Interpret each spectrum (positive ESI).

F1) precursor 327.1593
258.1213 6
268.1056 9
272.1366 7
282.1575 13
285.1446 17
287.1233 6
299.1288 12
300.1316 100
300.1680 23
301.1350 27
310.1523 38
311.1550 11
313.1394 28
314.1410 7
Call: Likely metal adduct ion. Confidence 0.55. Retention 6.7 min.

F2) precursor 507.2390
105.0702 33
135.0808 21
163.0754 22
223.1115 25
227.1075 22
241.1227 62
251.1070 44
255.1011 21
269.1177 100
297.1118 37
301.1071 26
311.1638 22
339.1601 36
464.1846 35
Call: Ion C30H35O7+, likely [M+H]+ of C30H34O7; structure open. Confidence 0.83. Retention 6.6 min.
Fragment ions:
  464.1846 = C27H28O7+•
  339.1601 = C21H23O4+
  311.1638 = C20H23O3+
  301.1071 = C17H17O5+
  297.1118 = C18H17O4+
  269.1177 = C17H17O3+
  255.1011 = C16H15O3+
  251.1070 = C17H15O2+
  241.1227 = C16H17O2+
  227.1075 = C15H15O2+
  223.1115 = C16H15O+
  163.0754 = C10H11O2+
  135.0808 = C9H11O+
  105.0702 = C8H9+

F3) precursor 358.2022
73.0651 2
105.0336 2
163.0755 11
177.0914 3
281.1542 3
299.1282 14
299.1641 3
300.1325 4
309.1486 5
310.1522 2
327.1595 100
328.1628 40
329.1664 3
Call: Tentative composition C21H28NO4+. Confidence 0.62. Retention 6.8 min.
Fragment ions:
  327.1595 = C20H23O4+ (CH5N lost)
  309.1486 = C20H21O3+ (CH7NO lost)
  299.1282 = C18H19O4+ (C3H9N lost)
  163.0755 = C10H11O2+

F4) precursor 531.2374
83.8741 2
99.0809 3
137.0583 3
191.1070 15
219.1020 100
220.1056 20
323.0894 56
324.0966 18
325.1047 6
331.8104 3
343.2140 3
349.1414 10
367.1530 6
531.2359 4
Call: Ion C30H36NaO7+, likely [M+Na]+ of C30H36O7; structure open. This ion alone may not settle the call. Confidence 0.75. Retention 6.5 min.
Fragment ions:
  531.2359 = C30H36NaO7+ precursor
  367.1530 = C20H24NaO5+
  349.1414 = C20H22NaO4+
  325.1047 = C17H18NaO5+
  324.0966 = C17H17NaO5+•
  323.0894 = C17H16NaO5+
  219.1020 = C13H15O3+
  191.1070 = C12H15O2+

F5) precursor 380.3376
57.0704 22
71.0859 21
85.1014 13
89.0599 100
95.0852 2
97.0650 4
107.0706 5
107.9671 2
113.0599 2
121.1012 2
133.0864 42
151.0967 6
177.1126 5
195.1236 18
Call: Likely 3,6,9,12-Tetraoxatetracosan-1-ol, CCCCCCCCCCCCOCCOCCOCCOCCO or a close isomer (C20H42O5, [M+NH4]+). Likely class: Organooxygen compounds. Confidence 0.81. Retention 6.5 min.
Ranked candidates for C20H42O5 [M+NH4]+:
  81% 3,6,9,12-Tetraoxatetracosan-1-ol, CCCCCCCCCCCCOCCOCCOCCOCCO
  5% 2-[2-[2-[2-(5-methylundecoxy)ethoxy]ethoxy]ethoxy]ethanol, CCCCCCC(C)CCCCOCCOCCOCCOCCO
  14% something else
Fragment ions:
  195.1236 = C8H19O5+
  151.0967 = C6H15O4+
  107.0706 = C4H11O3+
  97.0650 = C6H9O+
  85.1014 = C6H13+
  71.0859 = C5H11+
  57.0704 = C4H9+

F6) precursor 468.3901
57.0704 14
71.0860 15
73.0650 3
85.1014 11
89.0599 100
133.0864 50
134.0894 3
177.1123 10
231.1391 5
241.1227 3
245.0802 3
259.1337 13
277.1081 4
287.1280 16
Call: Tentatively Hexaethylene glycol monododecyl ether, CCCCCCCCCCCCOCCOCCOCCOCCOCCOCCO or a related isomer (C24H50O7, [M+NH4]+). Likely class: Organooxygen compounds. Confidence 0.53. Retention 6.5 min.
Ranked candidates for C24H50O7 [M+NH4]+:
  53% Hexaethylene glycol monododecyl ether, CCCCCCCCCCCCOCCOCCOCCOCCOCCOCCO
  47% something else
Fragment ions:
  85.1014 = C6H13+
  71.0860 = C5H11+
  57.0704 = C4H9+

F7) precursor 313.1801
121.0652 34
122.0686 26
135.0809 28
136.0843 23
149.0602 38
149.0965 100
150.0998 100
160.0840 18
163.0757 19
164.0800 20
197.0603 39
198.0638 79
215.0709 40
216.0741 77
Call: Tentative composition C20H25O3+. Some main peaks are unassigned, so the spectrum may be mixed. Retention 6.7 min.

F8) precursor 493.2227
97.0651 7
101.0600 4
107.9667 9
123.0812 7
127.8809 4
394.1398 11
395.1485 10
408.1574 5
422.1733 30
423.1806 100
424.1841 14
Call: Small ions: 97.0651 C6H9O+. No formula scored well. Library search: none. Retention 6.8 min.

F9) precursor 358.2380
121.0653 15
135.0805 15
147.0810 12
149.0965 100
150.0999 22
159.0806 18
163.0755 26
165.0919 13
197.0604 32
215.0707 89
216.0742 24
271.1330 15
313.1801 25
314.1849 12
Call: Tentative composition C22H32NO3+. Confidence 0.68. Retention 6.7 min.
Fragment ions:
  313.1801 = C20H25O3+ (C2H7N lost)
  271.1330 = C17H19O3+ (C5H13N lost)
  215.0707 = C13H11O3+
  165.0919 = C10H13O2+
  163.0755 = C10H11O2+
  159.0806 = C11H11O+
  149.0965 = C10H13O+
  147.0810 = C10H11O+
  135.0805 = C9H11O+
  121.0653 = C8H9O+

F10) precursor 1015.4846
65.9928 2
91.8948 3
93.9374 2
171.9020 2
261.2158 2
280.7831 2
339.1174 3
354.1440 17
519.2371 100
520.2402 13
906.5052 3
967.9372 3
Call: Tentative composition C58H72NaO14+. Confidence 0.79. Retention 6.8 min.
Fragment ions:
  354.1440 = C19H23NaO5+•

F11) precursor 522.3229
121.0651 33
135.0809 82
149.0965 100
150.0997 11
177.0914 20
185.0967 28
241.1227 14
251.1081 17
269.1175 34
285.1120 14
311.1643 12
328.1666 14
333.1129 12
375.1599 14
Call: Tentative composition C32H44NO5+. Confidence 0.75. Retention 6.6 min.
Fragment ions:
  328.1666 = C20H24O4+•
  311.1643 = C20H23O3+
  285.1120 = C17H17O4+
  269.1175 = C17H17O3+
  251.1081 = C17H15O2+
  241.1227 = C16H17O2+
  185.0967 = C13H13O+
  177.0914 = C11H13O2+
  149.0965 = C10H13O+
  135.0809 = C9H11O+
  121.0651 = C8H9O+

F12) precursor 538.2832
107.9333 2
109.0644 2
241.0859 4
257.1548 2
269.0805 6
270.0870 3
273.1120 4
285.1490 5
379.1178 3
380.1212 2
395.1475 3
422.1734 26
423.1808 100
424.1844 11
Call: Ranked ion formulas (unconfirmed): C31H40NO7+ (71% of fragment height). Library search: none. Retention 6.4 min.

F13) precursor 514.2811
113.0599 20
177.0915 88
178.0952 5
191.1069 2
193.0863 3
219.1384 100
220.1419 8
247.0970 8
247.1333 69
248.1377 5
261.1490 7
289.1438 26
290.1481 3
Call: Tentative composition C29H40NO7+. Confidence 0.60. Retention 6.7 min.
Ranked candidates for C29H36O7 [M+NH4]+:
  4% CCCc1c(OCCCOc2ccc(C(C)=O)c(O)c2CC2CC2)ccc2c1OC(C(=O)OC)CC2
  4% C=CCc1c(OCCCOc2ccc3c(c2CCC)OC(C(=O)OC)CC3)ccc(C(C)=O)c1OC
  3% CCCc1c(OCCCOc2ccc(C(C)=O)c(OC)c2CC2CC2)ccc2c1OC(C(=O)O)CC2
  89% something else
Fragment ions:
  289.1438 = C17H21O4+
  261.1490 = C16H21O3+
  247.1333 = C15H19O3+
  247.0970 = C14H15O4+
  219.1384 = C14H19O2+
  177.0915 = C11H13O2+
  113.0599 = C6H9O2+

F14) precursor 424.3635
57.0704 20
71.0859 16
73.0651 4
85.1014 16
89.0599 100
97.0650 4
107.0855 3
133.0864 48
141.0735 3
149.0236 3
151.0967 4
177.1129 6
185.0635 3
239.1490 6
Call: Tentatively Laureth-5, CCCCCCCCCCCCOCCOCCOCCOCCOCCO or a related isomer (C22H46O6, [M+NH4]+). Likely class: Organooxygen compounds. Confidence 0.68. Retention 6.5 min.
Ranked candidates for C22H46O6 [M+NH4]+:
  68% Laureth-5, CCCCCCCCCCCCOCCOCCOCCOCCOCCO
  7% CCCCCC(C)CCCCCOCCOCCOCCOCCOCCO
  6% CCCCCCCCC(C)CCOCCOCCOCCOCCOCCO
  3% CCCCCCC(C)CCCCOCCOCCOCCOCCOCCO
  16% something else
Fragment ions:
  239.1490 = C10H23O6+
  151.0967 = C6H15O4+
  85.1014 = C6H13+
  73.0651 = C4H9O+
  71.0859 = C5H11+
  57.0704 = C4H9+

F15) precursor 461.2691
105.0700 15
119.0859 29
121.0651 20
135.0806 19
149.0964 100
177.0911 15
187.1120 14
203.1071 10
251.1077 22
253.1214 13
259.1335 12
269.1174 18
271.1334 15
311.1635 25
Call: Tentative composition C30H37O4+. Confidence 0.64. Retention 6.9 min.
Fragment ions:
  271.1334 = C17H19O3+
  269.1174 = C17H17O3+
  259.1335 = C16H19O3+
  251.1077 = C17H15O2+
  203.1071 = C13H15O2+
  187.1120 = C13H15O+
  177.0911 = C11H13O2+
  149.0964 = C10H13O+
  135.0806 = C9H11O+
  121.0651 = C8H9O+
  119.0859 = C9H11+
  105.0700 = C8H9+

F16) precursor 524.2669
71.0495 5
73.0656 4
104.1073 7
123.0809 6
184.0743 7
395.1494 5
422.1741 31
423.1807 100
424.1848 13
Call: Small ions: 104.1073 C5H14NO+, 71.0495 C4H7O+. Ranked ion formulas (unconfirmed): C30H38NO7+ (89% of fragment height). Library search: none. Retention 6.5 min.

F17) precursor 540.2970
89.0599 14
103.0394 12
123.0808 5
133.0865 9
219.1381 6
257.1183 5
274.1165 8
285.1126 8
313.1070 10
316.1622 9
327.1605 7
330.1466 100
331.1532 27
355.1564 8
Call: Small ions: 133.0865 C6H13O3+, 103.0394 C4H7O3+, 89.0599 C4H9O2+. No formula scored well. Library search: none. Retention 6.7 min.

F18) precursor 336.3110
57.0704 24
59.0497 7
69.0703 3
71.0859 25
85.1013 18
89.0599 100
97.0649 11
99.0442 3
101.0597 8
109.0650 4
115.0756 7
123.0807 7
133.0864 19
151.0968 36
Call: Likely Triethylene Glycol Monododecyl Ether, CCCCCCCCCCCCOCCOCCOCCO or a close isomer (C18H38O4, [M+NH4]+). Likely class: Organooxygen compounds. Confidence 0.76. Retention 6.5 min.
Ranked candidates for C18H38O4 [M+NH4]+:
  76% Triethylene Glycol Monododecyl Ether, CCCCCCCCCCCCOCCOCCOCCO
  3% 2-[2-[2-(10-methylundecoxy)ethoxy]ethoxy]ethanol, CC(C)CCCCCCCCCOCCOCCOCCO
  21% something else
Fragment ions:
  151.0968 = C6H15O4+
  115.0756 = C6H11O2+
  101.0597 = C5H9O2+
  97.0649 = C6H9O+
  85.1013 = C6H13+
  71.0859 = C5H11+
  59.0497 = C3H7O+
  57.0704 = C4H9+

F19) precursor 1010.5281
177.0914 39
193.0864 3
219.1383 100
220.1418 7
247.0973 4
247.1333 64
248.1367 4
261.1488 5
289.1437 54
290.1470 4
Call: Tentative composition C58H76NO14+. This ion alone may not settle the call. Confidence 0.77. Retention 6.8 min.
Fragment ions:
  289.1437 = C17H21O4+
  261.1488 = C16H21O3+
  247.1333 = C15H19O3+
  247.0973 = C14H15O4+
  219.1383 = C14H19O2+
  177.0914 = C11H13O2+

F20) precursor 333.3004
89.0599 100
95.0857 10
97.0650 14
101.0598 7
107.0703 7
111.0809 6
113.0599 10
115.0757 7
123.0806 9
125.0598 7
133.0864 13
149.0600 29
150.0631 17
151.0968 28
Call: Tentatively 2-[2-(2-tridecoxyethoxy)ethoxy]ethanol, CCCCCCCCCCCCCOCCOCCOCCO or a related isomer (C19H40O4, [M+H]+). Likely class: Organooxygen compounds. Confidence 0.66. Retention 6.8 min.
Ranked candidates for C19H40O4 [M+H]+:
  66% 2-[2-(2-tridecoxyethoxy)ethoxy]ethanol, CCCCCCCCCCCCCOCCOCCOCCO
  3% 2-[2-[2-(11-methyldodecoxy)ethoxy]ethoxy]ethanol, CC(C)CCCCCCCCCCOCCOCCOCCO
  31% something else
Fragment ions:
  151.0968 = C6H15O4+
  115.0757 = C6H11O2+
  113.0599 = C6H9O2+
  111.0809 = C7H11O+
  107.0703 = C4H11O3+
  101.0598 = C5H9O2+
  97.0650 = C6H9O+
  95.0857 = C7H11+

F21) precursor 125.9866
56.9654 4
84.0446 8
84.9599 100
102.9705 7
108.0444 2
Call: Likely calcium adduct ion: CaC3H4NO2+. Confidence 0.65. Retention 6.5 min.

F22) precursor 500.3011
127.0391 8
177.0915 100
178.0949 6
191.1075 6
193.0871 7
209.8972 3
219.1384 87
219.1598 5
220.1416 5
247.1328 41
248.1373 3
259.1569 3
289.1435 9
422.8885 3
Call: Tentative composition C29H42NO6+. Confidence 0.62. Retention 6.7 min.
Fragment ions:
  289.1435 = C17H21O4+
  247.1328 = C15H19O3+
  219.1598 = C11H23O4+
  219.1384 = C14H19O2+
  193.0871 = C11H13O3+
  191.1075 = C12H15O2+
  177.0915 = C11H13O2+
  127.0391 = C6H7O3+

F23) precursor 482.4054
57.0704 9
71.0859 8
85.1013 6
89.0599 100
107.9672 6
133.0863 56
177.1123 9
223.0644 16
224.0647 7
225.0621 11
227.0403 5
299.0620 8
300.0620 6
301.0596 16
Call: Ion C25H56NO7+, likely [M+NH4]+ of C25H52O7; structure open. Likely class: Organooxygen compounds. A better scan would help confirm this. Confidence 0.89. Retention 6.8 min.
Ranked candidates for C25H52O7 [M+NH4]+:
  34% CCCCCCCCCCCCCOCCOCCOCCOCCOCCOCCO
  66% something else
Fragment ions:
  85.1013 = C6H13+
  71.0859 = C5H11+
  57.0704 = C4H9+

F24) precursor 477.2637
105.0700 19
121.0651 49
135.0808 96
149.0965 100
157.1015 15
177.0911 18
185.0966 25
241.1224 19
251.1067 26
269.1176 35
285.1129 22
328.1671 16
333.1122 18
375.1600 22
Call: Ranked ion formulas (unconfirmed): C30H37O5+ (96% of fragment height); C22H41N2O7S+ (96% of fragment height). Assuming C30H37O5+: main product ions: 375.1600 C24H23O4+, 333.1122 C21H17O4+, 285.1129 C17H17O4+, 269.1176 C17H17O3+, 251.1067 C17H15O2+, 241.1224 C16H17O2+, 185.0966 C13H13O+, 177.0911 C11H13O2+, 157.1015 C12H13+, 149.0965 C10H13O+, 135.0808 C9H11O+, 121.0651 C8H9O+, 105.0700 C8H9+. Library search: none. Retention 6.6 min.

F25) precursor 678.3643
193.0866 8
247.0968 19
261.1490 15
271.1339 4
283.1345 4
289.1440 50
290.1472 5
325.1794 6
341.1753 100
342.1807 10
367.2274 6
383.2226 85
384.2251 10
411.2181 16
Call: Tentative composition C39H52NO9+. Confidence 0.55. Retention 6.9 min.
Fragment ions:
  411.2181 = C25H31O5+
  383.2226 = C24H31O4+
  367.2274 = C24H31O3+
  341.1753 = C21H25O4+
  325.1794 = C21H25O3+
  289.1440 = C17H21O4+
  261.1490 = C16H21O3+
  247.0968 = C14H15O4+
  193.0866 = C11H13O3+

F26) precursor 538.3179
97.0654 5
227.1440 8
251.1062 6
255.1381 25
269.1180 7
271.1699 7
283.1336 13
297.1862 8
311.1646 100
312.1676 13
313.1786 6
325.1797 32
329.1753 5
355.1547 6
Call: Ranked ion formulas (unconfirmed): C32H44NO6+ (77% of fragment height). Assuming C32H44NO6+: fragments: 355.1547 C21H23O5+, 329.1753 C20H25O4+, 325.1797 C21H25O3+, 311.1646 C20H23O3+, 297.1862 C20H25O2+, 283.1336 C18H19O3+, 271.1699 C18H23O2+, 269.1180 C17H17O3+, 255.1381 C17H19O2+, 251.1062 C17H15O2+, 227.1440 C16H19O+, 97.0654 C6H9O+. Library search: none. Retention 6.6 min.

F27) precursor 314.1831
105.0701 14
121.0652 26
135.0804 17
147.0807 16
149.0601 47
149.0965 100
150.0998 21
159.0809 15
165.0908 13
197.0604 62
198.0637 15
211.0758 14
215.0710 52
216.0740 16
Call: Ion C20H25O3+, likely [M+H]+ of C20H24O3; structure open. The selected precursor is its M+1 isotope peak. Confidence 0.88. Retention 6.7 min.

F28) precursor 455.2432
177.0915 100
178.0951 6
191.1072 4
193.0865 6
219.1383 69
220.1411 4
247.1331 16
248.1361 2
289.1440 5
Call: Tentative composition C27H35O6+. Confidence 0.62. Retention 6.7 min.
Fragment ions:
  289.1440 = C17H21O4+
  247.1331 = C15H19O3+
  219.1383 = C14H19O2+
  193.0865 = C11H13O3+
  177.0915 = C11H13O2+

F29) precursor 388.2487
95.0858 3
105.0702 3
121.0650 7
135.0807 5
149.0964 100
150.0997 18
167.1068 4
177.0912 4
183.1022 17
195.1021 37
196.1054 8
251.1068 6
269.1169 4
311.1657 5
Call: Small ions: 149.0964 C10H13O+, 135.0807 C9H11O+, 121.0650 C8H9O+. Ranked ion formulas (unconfirmed): C23H34NO4+ (74% of fragment height). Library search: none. Retention 6.7 min.

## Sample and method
Sample origin: Homo sapiens
Mass spectrometer: Q Exactive
Method: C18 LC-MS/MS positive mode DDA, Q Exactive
Material: tooth crown (enamel and dentin)
Treatment: peroxymonosulfate bleaching
Study: phase 3 300 human teeth samples
